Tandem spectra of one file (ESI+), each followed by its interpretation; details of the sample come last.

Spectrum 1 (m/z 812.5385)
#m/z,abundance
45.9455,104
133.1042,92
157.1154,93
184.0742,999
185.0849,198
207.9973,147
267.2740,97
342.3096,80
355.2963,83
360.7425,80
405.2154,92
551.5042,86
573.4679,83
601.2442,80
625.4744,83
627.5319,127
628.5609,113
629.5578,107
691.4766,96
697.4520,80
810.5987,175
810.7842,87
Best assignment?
The ion is C44H79NO10P+. This scan alone may not settle the call. tR 489 s.
Peak assignments: 551.5042 C35H67O4+; 627.5319 C41H71O4+

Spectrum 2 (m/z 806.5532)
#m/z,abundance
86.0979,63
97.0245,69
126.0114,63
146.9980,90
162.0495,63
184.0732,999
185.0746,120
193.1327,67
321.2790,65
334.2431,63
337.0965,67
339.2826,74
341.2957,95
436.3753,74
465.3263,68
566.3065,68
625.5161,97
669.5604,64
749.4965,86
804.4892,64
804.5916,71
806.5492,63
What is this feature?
Best ion formula, uncertain: C42H81NO11P+. tR 526 s.
Peak assignments: 321.2790 C21H37O2+; 566.3065 C26H49NO10P+; 669.5604 C40H78O5P+; 749.4965 C39H74O11P+; 806.5492 C42H81NO11P+ precursor

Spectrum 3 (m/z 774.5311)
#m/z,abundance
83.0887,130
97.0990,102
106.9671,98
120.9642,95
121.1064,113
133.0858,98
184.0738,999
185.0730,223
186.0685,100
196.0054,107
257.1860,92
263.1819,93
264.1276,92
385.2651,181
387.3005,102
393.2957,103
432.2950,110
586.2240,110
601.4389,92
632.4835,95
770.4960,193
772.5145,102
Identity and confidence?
A weak lead: PS 35:2, C41H76NO10P, [M+H]+. This scan alone may not settle the call. tR 532 s.
Peak assignments: 387.3005 C22H44O3P+; 432.2950 C22H42NO7+; 632.4835 C38H67NO4P+

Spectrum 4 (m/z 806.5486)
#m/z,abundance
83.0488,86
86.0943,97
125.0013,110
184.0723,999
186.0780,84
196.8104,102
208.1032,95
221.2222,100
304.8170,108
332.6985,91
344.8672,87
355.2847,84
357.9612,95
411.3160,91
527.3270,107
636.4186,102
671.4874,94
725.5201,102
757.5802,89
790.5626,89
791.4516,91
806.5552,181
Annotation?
Best ion formula, uncertain: C42H81NO11P+. This scan alone may not settle the call. tR 485 s.
Peak assignments: 83.0488 C5H7O+; 355.2847 C21H39O4+; 806.5552 C42H81NO11P+ precursor

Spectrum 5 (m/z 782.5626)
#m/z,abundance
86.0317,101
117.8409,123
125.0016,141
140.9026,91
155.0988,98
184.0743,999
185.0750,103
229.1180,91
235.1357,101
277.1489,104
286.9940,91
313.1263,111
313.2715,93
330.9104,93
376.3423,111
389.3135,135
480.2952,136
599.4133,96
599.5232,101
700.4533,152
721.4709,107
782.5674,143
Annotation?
Best ion formula, uncertain: C42H82NNaO8P+. This scan alone may not settle the call. tR 515 s.
Peak assignments: 235.1357 C17H17N+•; 376.3423 C21H46NO4+; 782.5674 C42H82NNaO8P+ precursor

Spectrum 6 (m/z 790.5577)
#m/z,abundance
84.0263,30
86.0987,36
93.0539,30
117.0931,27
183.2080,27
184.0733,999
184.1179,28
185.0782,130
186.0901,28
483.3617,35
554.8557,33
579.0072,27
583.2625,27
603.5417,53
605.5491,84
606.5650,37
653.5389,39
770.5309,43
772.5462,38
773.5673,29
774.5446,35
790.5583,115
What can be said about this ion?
A weak lead: PS 36:1, C42H80NO10P, [M+H]+. tR 525 s.
Peak assignments: 605.5491 C39H73O4+; 790.5583 C42H81NO10P+ precursor

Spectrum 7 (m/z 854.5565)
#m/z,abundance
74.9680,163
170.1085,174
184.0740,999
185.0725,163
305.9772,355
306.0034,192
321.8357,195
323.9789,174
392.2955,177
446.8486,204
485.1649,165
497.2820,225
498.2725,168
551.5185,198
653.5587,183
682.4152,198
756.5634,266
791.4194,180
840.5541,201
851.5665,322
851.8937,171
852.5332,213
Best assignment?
The ion is C46H81NO11P+. This scan alone may not settle the call. tR 522 s.

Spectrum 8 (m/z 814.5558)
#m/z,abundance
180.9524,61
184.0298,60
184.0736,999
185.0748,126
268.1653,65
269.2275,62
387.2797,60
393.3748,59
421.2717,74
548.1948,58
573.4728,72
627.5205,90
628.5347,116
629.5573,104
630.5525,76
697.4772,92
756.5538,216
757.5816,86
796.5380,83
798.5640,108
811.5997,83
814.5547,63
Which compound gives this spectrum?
Likely the lipid PC 36:4;O2 (C44H80NO10P, [M+H]+). tR 513 s.
Peak assignments: 180.9524 C3H2O7P+; 269.2275 C20H29+; 393.3748 C26H49O2+; 573.4728 C33H65O7+; 627.5205 C37H71O7+; 697.4772 C39H70O8P+; 756.5538 C42H79NO8P+; 814.5547 C44H81NO10P+ precursor

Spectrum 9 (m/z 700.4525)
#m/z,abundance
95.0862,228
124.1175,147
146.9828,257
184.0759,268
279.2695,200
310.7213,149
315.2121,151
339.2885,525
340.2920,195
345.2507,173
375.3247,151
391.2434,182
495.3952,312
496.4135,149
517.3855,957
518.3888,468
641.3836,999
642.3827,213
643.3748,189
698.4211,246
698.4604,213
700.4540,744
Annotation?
Best ion formula, uncertain: C35H68NNaO9P+. Another ion of the same compound would help confirm this. tR 519 s.
Peak assignments: 95.0862 C7H11+; 279.2695 C19H35O+; 315.2121 C24H27+; 391.2434 C21H36NaO5+; 700.4540 C35H68NNaO9P+ precursor

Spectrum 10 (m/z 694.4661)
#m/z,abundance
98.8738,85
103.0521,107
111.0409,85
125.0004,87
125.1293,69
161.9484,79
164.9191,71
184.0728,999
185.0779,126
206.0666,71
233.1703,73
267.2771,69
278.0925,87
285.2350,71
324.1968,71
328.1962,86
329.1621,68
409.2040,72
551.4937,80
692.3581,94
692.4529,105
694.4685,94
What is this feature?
Likely the lipid PC 27:1;O2 (C35H68NO10P, [M+H]+). tR 491 s.
Peak assignments: 125.0004 C2H6O4P+; 206.0666 C7H12NO6+; 278.0925 C14H17NO3P+; 324.1968 C21H26NO2+; 694.4685 C35H69NO10P+ precursor

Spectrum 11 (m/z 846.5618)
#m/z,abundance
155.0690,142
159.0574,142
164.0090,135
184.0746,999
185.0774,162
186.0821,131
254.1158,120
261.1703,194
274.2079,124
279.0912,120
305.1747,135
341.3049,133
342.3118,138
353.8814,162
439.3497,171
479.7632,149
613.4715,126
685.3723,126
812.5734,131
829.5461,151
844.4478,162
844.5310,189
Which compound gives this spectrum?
Best ion formula, uncertain: C48H81NO9P+. tR 482 s.

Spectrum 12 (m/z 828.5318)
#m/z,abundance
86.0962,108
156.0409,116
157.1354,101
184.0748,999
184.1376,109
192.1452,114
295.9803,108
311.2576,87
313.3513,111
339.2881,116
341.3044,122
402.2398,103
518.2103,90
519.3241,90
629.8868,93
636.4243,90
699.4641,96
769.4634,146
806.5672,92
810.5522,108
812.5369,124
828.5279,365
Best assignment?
Best ion formula, uncertain: C44H79NO11P+. This scan alone may not settle the call. tR 490 s.
Chance of each structure for C44H78NO11P [M+H]+: CCCCCC=CCC1C(=CC2OC2CCCC(=O)OC(COC(=O)CCCCCCCCCCCCCCC)COP(=O)([O-])OCC[N+](C)(C)C)C(=O)CC1O 0.27; CCC=CCC(O)C=CC1C2CC(OO2)C1CC=CCCCC(=O)OC(COC(=O)CCCCCCCCCCCCCCC)COP(=O)([O-])OCC[N+](C)(C)C 0.05; something else 0.68
Peak assignments: 86.0962 C5H12N+; 156.0409 C7H8O4+•; 295.9803 C7H7NO10P+; 311.2576 C19H35O3+; 339.2881 C21H39O3+; 341.3044 C21H41O3+; 402.2398 C20H37NO5P+; 519.3241 C30H48O5P+; 636.4243 C32H63NO9P+; 769.4634 C41H70O11P+

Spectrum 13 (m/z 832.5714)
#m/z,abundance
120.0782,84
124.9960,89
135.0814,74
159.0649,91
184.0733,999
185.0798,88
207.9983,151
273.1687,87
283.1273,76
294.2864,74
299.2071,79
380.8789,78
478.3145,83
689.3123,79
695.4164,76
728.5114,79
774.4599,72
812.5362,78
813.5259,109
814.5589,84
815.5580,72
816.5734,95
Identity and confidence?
Best ion formula, uncertain: C44H83NO11P+. tR 488 s.
Chance of each structure for C44H82NO11P [M+H]+: p-isopgf2-pc, CCCCCCCCCCCCCCCC(=O)OCC(COP(=O)([O-])OCC[N+](C)(C)C)OC(=O)CCCC=CCC1C(O)CC(O)C1C=CC(O)CCCCC 0.18; something else 0.82
Peak assignments: 135.0814 C9H11O+; 159.0649 C7H11O4+; 185.0798 C9H13O4+; 273.1687 C14H25O5+; 478.3145 C27H44NO6+; 814.5589 C44H81NO10P+

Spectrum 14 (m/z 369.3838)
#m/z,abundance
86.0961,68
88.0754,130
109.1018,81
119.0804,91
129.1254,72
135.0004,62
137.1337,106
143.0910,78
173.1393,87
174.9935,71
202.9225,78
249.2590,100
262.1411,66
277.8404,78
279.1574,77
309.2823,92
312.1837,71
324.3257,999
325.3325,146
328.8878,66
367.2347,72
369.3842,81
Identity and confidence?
Ion C23H49N2O+, likely [M+H]+ of C23H48N2O; structure open. tR 474 s.
Chance of each structure for C23H48N2O [M+H]+: Stearamidopropyl dimethylamine, CCCCCCCCCCCCCCCCCC(=O)NCCCN(C)C 0.46; N-[3-(dimethylamino)propyl]-16-methylheptadecanamide, CC(C)CCCCCCCCCCCCCCC(=O)NCCCN(C)C 0.17; N-[1-(dimethylamino)propan-2-yl]octadecanamide, CCCCCCCCCCCCCCCCCC(=O)NC(C)CN(C)C 0.04; something else 0.33
Peak assignments: 86.0961 C5H12N+; 88.0754 C4H10NO+; 109.1018 C8H13+; 324.3257 C21H42NO+; 369.3842 C23H49N2O+ precursor

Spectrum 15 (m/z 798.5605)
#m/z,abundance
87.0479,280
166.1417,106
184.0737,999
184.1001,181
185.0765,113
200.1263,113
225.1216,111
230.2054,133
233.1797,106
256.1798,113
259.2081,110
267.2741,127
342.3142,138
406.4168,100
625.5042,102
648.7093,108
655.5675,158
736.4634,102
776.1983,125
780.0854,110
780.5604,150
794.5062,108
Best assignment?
A weak lead: PC 36:4;O, C44H80NO9P, [M+H]+. tR 560 s.

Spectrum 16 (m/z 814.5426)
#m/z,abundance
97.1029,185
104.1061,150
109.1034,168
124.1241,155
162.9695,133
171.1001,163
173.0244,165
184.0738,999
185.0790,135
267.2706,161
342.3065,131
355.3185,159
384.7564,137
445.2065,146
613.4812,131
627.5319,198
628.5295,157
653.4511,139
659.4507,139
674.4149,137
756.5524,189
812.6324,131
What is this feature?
Best ion formula, uncertain: C40H81NO13P+. tR 491 s.
Peak assignments: 355.3185 C22H43O3+; 659.4507 C32H68O11P+

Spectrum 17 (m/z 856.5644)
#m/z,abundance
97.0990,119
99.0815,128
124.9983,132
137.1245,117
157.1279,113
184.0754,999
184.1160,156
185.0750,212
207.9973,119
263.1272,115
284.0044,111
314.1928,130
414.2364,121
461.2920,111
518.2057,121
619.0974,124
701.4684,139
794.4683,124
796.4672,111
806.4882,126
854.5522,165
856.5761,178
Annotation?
The ion is C46H83NO11P+. This scan alone may not settle the call. tR 499 s.

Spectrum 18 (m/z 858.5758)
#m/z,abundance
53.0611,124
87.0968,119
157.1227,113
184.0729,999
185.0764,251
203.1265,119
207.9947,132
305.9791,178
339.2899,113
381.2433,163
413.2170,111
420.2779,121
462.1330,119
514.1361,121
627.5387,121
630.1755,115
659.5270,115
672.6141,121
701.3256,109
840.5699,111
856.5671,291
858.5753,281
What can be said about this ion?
Neutral losses: H2O to 840.5699. Low-mass fragments fit 157.1227 C9H17O2+. Formula: undetermined. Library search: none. tR 527 s.

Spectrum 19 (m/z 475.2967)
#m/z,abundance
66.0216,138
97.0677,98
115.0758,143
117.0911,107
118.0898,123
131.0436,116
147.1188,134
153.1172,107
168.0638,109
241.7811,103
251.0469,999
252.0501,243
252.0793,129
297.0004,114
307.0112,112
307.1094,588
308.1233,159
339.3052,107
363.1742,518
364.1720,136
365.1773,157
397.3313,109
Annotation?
Best ion formula, uncertain: C28H44O4P+. tR 519 s.
Chance of each structure for C28H43O4P [M+H]+: CC(C)(C)CC(C)(C)c1ccc(OP(=O)(O)Oc2ccc(C(C)(C)CC(C)(C)C)cc2)cc1 0.18; bis(4-tert-butylphenyl) 2-ethylhexyl phosphate, CCCCC(CC)COP(=O)(Oc1ccc(C(C)(C)C)cc1)Oc1ccc(C(C)(C)C)cc1 0.04; bis(2,4-ditert-butylphenyl) hydrogen phosphate, CC(C)(C)c1ccc(OP(=O)(O)Oc2ccc(C(C)(C)C)cc2C(C)(C)C)c(C(C)(C)C)c1 0.04; bis(4-octylphenyl) hydrogen phosphate, CCCCCCCCc1ccc(OP(=O)(O)Oc2ccc(CCCCCCCC)cc2)cc1 0.04; something else 0.70
Peak assignments: 251.0469 C12H12O4P+; 307.1094 C16H20O4P+; 339.3052 C25H39+; 363.1742 C20H28O4P+

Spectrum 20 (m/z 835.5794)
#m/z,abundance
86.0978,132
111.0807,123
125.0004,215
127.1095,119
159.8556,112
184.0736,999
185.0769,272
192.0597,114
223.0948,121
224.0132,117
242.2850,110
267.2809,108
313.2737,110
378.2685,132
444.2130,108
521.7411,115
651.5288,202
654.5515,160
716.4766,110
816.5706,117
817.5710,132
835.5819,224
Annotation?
Ion C43H84N2O11P+, likely [M+NH4]+ of C43H80NO11P; structure open. Likely class: Glycerophospholipids. tR 481 s.
Chance of each structure for C43H80NO11P [M+NH4]+: CCCCCCCCCCCCCCCCC(=O)OC(COC(=O)CC=CCC1C(O)CC(O)C1C=CC(O)CCCCC)COP(=O)([O-])OCC[N+](C)(C)C 0.04; CCCCCCCCCCCCCCCCC(=O)OCC(COP(=O)([O-])OCC[N+](C)(C)C)OC(=O)CC=CCC1C(O)CC(O)C1C=CC(O)CCCCC 0.04; CCCCCCCCCCCCCCC(=O)OC(COC(=O)CCCC=CCC1C(O)CC(O)C1C=CC(O)CCCCC)COP(=O)([O-])OCC[N+](C)(C)C 0.04; CCCCCCCCCCCCCCC(=O)OC(COC(=O)CCCCCCC1C(=O)CC(O)C1C=CC(O)CCCCC)COP(=O)([O-])OCC[N+](C)(C)C 0.04; CCCCCCCCCCCCCCC(=O)OCC(COP(=O)([O-])OCC[N+](C)(C)C)OC(=O)CCCC=CCC1C(O)CC(O)C1C=CC(O)CCCCC 0.03; something else 0.81
Peak assignments: 111.0807 C7H11O+; 125.0004 C2H6O4P+; 242.2850 C16H36N+; 267.2809 C17H35N2+; 313.2737 C19H37O3+; 444.2130 C21H35NO7P+; 817.5710 C43H82N2O10P+; 835.5819 C43H84N2O11P+ precursor

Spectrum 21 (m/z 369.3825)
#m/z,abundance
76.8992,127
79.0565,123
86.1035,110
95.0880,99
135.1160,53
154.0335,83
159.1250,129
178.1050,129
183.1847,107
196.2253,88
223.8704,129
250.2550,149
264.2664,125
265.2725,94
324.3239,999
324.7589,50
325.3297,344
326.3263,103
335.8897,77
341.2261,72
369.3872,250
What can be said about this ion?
Best ion formula, uncertain: C23H49N2O+. tR 534 s.

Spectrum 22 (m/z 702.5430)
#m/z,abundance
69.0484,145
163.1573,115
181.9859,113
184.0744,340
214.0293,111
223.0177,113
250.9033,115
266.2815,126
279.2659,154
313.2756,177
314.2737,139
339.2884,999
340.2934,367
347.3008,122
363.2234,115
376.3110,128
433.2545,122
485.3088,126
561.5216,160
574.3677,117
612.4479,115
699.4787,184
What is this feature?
The ion is C39H77NO7P+. tR 564 s.

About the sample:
Organism: Mus musculus
Instrument: maXis
Health: healthy
Genotype: specific pathogen free
Method: extraction ethanol-water (9:1); C18 positive ESI
Sex: female
Extract: ethanol-water (9:1)
Title: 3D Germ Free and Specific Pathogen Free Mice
Keywords: mouse
